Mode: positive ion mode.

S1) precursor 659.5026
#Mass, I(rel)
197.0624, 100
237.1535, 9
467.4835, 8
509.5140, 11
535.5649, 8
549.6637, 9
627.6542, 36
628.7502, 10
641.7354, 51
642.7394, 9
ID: Likely inorganic or metal-containing ion. Elutes at 69.5 min.

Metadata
Source: Papio anubis
Mass spectrometer: LTQ Orbitrap Velos (Thermo Scientific)
Material: fetal cardiac tissue
Title: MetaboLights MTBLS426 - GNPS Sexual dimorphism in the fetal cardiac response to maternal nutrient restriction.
Tags: Papio anubis
MassIVE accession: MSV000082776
